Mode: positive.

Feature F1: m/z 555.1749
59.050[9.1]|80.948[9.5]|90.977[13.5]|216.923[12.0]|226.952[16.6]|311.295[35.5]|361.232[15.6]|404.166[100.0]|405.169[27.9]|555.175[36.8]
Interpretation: By mass alone: 59.050 C3H7O+. Elutes at 6.7 min.

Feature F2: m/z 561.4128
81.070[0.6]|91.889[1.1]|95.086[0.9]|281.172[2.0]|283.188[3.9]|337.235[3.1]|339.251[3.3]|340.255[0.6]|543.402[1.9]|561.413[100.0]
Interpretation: Tentative composition C32H58NaO6+. Elutes at 6.9 min.
Peak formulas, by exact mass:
  561.413 C32H58NaO6+ (precursor)
  543.402 C32H56NaO5+ (H2O lost)
  339.251 C18H36NaO4+
  337.235 C18H34NaO4+
  283.188 C14H28NaO4+
  281.172 C14H26NaO4+
  95.086 C7H11+
  81.070 C6H9+

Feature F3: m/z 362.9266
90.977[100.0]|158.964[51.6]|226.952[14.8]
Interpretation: Likely salt cluster ion: C5H5O10Na6+. Elutes at 7.3 min.

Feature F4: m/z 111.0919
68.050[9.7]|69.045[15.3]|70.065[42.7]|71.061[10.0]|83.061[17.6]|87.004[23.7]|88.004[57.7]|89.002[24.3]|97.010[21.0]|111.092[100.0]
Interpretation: Ion formula C6H11N2+; adduct and structure open. Elutes at 6.9 min.

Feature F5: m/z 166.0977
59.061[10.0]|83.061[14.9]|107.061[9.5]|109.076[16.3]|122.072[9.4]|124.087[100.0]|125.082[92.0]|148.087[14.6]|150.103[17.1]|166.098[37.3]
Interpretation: C8H12N3O+; most likely C8H11N3O as [M+H]+. No structure assigned. This scan alone may not settle the call. Elutes at 7.1 min.
Peak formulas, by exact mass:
  166.098 C8H12N3O+ (precursor)
  148.087 C8H10N3+ (H2O lost)
  124.087 C6H10N3+ (C2H2O lost)
  122.072 C6H8N3+ (C2H4O lost)
  109.076 C6H9N2+ (C2H3NO lost)
  107.061 C6H7N2+ (C2H5NO lost)
  83.061 C4H7N2+ (C4H5NO lost)
  59.061 C2H7N2+ (C6H5NO lost)
Possible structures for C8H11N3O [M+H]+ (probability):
  N-(2,5-dimethylpyrimidin-4-yl)acetamide, CC(=O)Nc1nc(C)ncc1C (in silico): 8%
  CC(=O)Nc1cnc(C)nc1C (in silico): 4%
  CC(=O)Nc1nc(C)cnc1C (in silico): 3%
  not listed: 85%

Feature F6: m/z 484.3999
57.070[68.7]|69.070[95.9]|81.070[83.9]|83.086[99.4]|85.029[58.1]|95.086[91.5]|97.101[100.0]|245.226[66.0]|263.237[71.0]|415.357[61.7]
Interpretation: Tentative composition C28H54NO5+. The call may need more than this one scan. Elutes at 6.9 min.
Peak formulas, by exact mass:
  263.237 C18H31O+
  245.226 C18H29+
  97.101 C7H13+
  95.086 C7H11+
  85.029 C4H5O2+
  83.086 C6H11+
  81.070 C6H9+
  69.070 C5H9+
  57.070 C4H9+

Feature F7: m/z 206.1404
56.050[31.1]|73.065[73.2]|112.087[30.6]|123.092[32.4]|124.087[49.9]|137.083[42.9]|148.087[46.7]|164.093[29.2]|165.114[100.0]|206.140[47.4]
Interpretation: Tentative composition C10H16N5+. This scan alone may not settle the call. Elutes at 7.3 min.
Peak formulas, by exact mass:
  206.140 C10H16N5+ (precursor)
  165.114 C8H13N4+ (C2H3N lost)
  164.093 C7H10N5+ (C3H6 lost)
  148.087 C8H10N3+ (C2H6N2 lost)
  137.083 C6H9N4+ (C4H7N lost)
  124.087 C6H10N3+ (C4H6N2 lost)
  123.092 C7H11N2+ (C3H5N3 lost)
  112.087 C5H10N3+ (C5H6N2 lost)
  56.050 C3H6N+ (C7H10N4 lost)

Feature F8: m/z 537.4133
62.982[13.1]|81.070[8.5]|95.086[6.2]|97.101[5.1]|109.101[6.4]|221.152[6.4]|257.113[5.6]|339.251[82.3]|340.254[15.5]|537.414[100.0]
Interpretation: By mass alone: 109.101 C8H13+, 97.101 C7H13+, 95.086 C7H11+, 81.070 C6H9+. Elutes at 7.0 min.

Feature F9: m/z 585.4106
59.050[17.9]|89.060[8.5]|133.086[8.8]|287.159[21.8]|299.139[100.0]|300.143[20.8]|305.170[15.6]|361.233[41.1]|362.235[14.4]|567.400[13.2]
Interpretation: Tentative composition C31H57N2O8+. This scan alone may not settle the call. Elutes at 7.1 min.
Peak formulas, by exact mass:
  567.400 C31H55N2O7+ (H2O lost)
  361.233 C17H33N2O6+
  305.170 C13H25N2O6+
  299.139 C17H19N2O3+
  59.050 C3H7O+

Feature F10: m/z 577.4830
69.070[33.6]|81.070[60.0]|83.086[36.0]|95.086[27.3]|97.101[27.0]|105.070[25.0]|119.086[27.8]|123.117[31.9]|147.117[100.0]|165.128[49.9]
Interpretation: Tentative composition C36H65O5+. The call may need more than this one scan. Elutes at 7.0 min.
Peak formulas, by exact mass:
  165.128 C11H17O+
  147.117 C11H15+
  123.117 C9H15+
  119.086 C9H11+
  105.070 C8H9+
  97.101 C7H13+
  95.086 C7H11+
  83.086 C6H11+
  81.070 C6H9+
  69.070 C5H9+

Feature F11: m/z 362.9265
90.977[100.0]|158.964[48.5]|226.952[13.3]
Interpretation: Likely salt cluster ion: C5H5O10Na6+. Elutes at 6.7 min.

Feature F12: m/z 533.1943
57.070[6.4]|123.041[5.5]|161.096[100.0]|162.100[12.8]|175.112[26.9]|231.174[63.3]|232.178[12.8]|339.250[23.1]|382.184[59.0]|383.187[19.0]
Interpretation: By mass alone: 57.070 C4H9+. Elutes at 6.8 min.

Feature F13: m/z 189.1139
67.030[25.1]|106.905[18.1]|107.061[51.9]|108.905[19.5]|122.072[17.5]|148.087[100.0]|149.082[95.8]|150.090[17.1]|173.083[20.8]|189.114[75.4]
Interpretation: Tentative composition C10H13N4+. Elutes at 7.1 min.
Peak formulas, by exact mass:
  189.114 C10H13N4+ (precursor)
  173.083 C9H9N4+ (CH4 lost)
  150.090 C7H10N4+•
  149.082 C7H9N4+ (C3H4 lost)
  148.087 C8H10N3+ (C2H3N lost)
  122.072 C6H8N3+ (C4H5N lost)
  107.061 C6H7N2+ (C4H6N2 lost)
  67.030 C3H3N2+ (C7H10N2 lost)

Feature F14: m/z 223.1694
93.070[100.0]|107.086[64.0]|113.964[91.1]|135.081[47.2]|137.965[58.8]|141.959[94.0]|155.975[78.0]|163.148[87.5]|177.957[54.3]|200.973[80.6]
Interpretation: Tentative composition C14H23O2+. Some main peaks are unassigned, so the spectrum may be mixed. Elutes at 6.8 min.

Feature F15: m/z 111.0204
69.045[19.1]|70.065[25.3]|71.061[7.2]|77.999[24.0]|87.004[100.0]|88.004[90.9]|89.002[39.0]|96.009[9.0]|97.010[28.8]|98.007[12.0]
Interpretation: No annotation. Elutes at 6.8 min.

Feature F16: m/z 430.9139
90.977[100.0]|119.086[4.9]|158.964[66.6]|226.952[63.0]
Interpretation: Likely salt cluster ion: C6H6O12Na7+. Elutes at 6.9 min.

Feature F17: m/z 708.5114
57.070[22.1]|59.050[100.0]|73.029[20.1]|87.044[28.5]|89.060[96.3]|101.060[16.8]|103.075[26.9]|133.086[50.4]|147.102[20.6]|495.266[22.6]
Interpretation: By mass alone: 147.102 C7H15O3+, 133.086 C6H13O3+, 103.075 C5H11O2+, 101.060 C5H9O2+, 89.060 C4H9O2+, 87.044 C4H7O2+, 73.029 C3H5O2+, 59.050 C3H7O+, 57.070 C4H9+. Possible markers: 133.086 (polyethylene glycol unit), 89.060 (polyethylene glycol unit). Elutes at 7.2 min.

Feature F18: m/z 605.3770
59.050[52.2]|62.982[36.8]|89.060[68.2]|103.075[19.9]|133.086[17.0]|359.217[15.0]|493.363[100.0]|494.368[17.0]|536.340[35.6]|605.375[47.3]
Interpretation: By mass alone: 133.086 C6H13O3+, 103.075 C5H11O2+, 89.060 C4H9O2+, 59.050 C3H7O+. Possible markers: 133.086 (polyethylene glycol unit), 89.060 (polyethylene glycol unit). Elutes at 6.9 min.

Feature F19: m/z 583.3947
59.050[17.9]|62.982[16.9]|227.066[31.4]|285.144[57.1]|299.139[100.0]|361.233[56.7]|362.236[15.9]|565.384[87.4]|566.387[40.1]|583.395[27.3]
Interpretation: Mass differences fit H2O to 565.384. By mass alone: 59.050 C3H7O+. Elutes at 6.9 min.

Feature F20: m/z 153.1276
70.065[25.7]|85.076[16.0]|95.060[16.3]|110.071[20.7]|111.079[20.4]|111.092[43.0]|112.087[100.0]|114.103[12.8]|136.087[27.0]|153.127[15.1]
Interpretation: By mass alone: 114.103 C5H12N3+, 112.087 C5H10N3+, 111.092 C6H11N2+, 110.071 C5H8N3+, 95.060 C5H7N2+, 85.076 C4H9N2+. Possible markers: 110.071 (histidine immonium). Elutes at 7.0 min.

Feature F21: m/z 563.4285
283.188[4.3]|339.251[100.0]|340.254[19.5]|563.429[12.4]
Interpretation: Tentative composition C32H60NaO6+. Elutes at 7.1 min.
Peak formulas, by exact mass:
  563.429 C32H60NaO6+ (precursor)
  339.251 C18H36NaO4+
  283.188 C14H28NaO4+

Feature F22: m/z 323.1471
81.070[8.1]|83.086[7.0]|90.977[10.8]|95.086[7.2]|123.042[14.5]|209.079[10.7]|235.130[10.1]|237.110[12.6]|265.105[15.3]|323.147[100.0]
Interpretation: Tentative composition C15H24NaO6+. Elutes at 7.3 min.
Peak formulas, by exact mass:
  323.147 C15H24NaO6+ (precursor)
  265.105 C12H18NaO5+ (C3H6O lost)
  237.110 C11H18NaO4+ (C4H6O2 lost)
  235.130 C12H20NaO3+ (C3H4O3 lost)
  209.079 C9H14NaO4+ (C6H10O2 lost)
  123.042 C5H8NaO2+
  95.086 C7H11+
  83.086 C6H11+
  81.070 C6H9+

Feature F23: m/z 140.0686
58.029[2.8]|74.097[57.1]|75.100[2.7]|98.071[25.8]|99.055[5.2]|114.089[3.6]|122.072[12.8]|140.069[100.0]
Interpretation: By mass alone: 99.055 C4H7N2O+, 98.071 C4H8N3+. Elutes at 7.0 min.

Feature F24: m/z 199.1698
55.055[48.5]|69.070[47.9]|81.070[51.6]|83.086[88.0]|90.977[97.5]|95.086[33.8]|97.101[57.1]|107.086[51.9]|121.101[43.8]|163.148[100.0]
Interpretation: [M+H]+ of C12H22O2; a weak lead is 5-Dodecanolide, CCCCCCCC1CCCC(=O)O1 or something close to it. Elutes at 7.0 min.
Peak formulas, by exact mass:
  163.148 C12H19+ (2 H2O lost)
  121.101 C9H13+ (C3H10O2 lost)
  107.086 C8H11+ (C4H12O2 lost)
  97.101 C7H13+ (C5H10O2 lost)
  95.086 C7H11+ (C5H12O2 lost)
  83.086 C6H11+ (C6H12O2 lost)
  81.070 C6H9+ (C6H14O2 lost)
  69.070 C5H9+ (C7H14O2 lost)
  55.055 C4H7+ (C8H16O2 lost)
Possible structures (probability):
  5-Dodecanolide, CCCCCCCC1CCCC(=O)O1 as [M+H]+: 36%
  gamma-Dodecalactone, CCCCCCCCC1CCC(=O)O1 as [M+H]+: 13%
  7-Hexyloxepan-2-one, CCCCCCC1CCCCC(=O)O1 as [M+H]+: 8%
  hydroxydodecanoate, CC(O)CCCCCCCCCC(=O)O as [M+H-H2O]+: 3%
  not listed: 40%

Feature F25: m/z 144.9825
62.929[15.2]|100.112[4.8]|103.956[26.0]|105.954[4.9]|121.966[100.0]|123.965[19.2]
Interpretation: Reads as inorganic or metal-containing ion. Elutes at 7.1 min.

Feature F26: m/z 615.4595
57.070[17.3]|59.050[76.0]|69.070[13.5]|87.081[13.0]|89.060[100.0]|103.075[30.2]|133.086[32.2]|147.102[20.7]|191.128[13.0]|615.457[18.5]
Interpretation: Tentative composition C36H64NaO6+. This scan alone may not settle the call. Elutes at 7.0 min.
Peak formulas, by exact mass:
  615.457 C36H64NaO6+ (precursor)
  191.128 C9H19O4+
  147.102 C7H15O3+
  103.075 C5H11O2+
  87.081 C5H11O+
  69.070 C5H9+
  59.050 C3H7O+
  57.070 C4H9+

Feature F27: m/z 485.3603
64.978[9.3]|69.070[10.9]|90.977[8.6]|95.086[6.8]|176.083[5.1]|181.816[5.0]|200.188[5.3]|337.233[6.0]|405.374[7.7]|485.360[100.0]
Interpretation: Ion formula C29H50NaO4+; adduct and structure open. Another ion of the same compound would help confirm this. Elutes at 6.8 min.

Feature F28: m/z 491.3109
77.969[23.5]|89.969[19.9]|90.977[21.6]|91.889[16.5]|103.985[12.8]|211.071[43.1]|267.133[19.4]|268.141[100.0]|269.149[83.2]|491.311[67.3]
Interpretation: No confident match or formula. Elutes at 6.8 min.

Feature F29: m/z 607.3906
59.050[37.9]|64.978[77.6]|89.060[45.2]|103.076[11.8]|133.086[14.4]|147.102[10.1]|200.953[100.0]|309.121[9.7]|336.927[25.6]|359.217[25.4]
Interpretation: By mass alone: 147.102 C7H15O3+, 133.086 C6H13O3+, 103.076 C5H11O2+, 89.060 C4H9O2+, 59.050 C3H7O+. Possible markers: 89.060 (polyethylene glycol unit). Elutes at 7.2 min.

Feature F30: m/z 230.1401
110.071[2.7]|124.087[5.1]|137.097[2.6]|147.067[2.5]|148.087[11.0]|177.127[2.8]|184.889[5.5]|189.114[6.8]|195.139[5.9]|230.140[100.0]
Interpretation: Tentative composition C12H16N5+. This scan alone may not settle the call. Elutes at 7.1 min.
Peak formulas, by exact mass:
  230.140 C12H16N5+ (precursor)
  189.114 C10H13N4+ (C2H3N lost)
  177.127 C10H15N3+•
  148.087 C8H10N3+ (C4H6N2 lost)
  147.067 C7H7N4+ (C5H9N lost)
  124.087 C6H10N3+ (C6H6N2 lost)
  110.071 C5H8N3+ (C7H8N2 lost)

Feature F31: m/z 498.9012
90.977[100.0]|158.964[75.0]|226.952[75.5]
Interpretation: Likely salt cluster ion: C7H3O10F6Na6+. Elutes at 7.1 min.

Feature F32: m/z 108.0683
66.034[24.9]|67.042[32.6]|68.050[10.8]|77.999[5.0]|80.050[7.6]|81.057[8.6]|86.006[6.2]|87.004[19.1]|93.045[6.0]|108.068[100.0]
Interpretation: Mass differences fit HCN to 81.057. By mass alone: 93.045 C5H5N2+, 80.050 C5H6N+, 68.050 C4H6N+, 66.034 C4H4N+. Elutes at 6.9 min.

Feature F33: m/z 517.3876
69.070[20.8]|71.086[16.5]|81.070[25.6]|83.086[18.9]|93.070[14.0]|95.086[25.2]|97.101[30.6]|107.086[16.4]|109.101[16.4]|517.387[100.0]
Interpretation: Ion formula C32H53O5+; adduct and structure open. This scan alone may not settle the call. Elutes at 7.0 min.
Peak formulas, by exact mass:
  517.387 C32H53O5+ (precursor)
  109.101 C8H13+
  107.086 C8H11+
  97.101 C7H13+
  95.086 C7H11+
  93.070 C7H9+
  83.086 C6H11+
  81.070 C6H9+
  71.086 C5H11+
  69.070 C5H9+

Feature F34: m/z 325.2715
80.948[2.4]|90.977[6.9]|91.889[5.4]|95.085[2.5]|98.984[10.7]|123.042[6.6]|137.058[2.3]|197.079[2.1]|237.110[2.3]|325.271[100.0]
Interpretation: Ion formula C18H38NaO3+; adduct and structure open. Another ion of the same compound would help confirm this. Elutes at 6.7 min.

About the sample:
Sample origin: Homo sapiens
Acquired on: Q Exactive
Study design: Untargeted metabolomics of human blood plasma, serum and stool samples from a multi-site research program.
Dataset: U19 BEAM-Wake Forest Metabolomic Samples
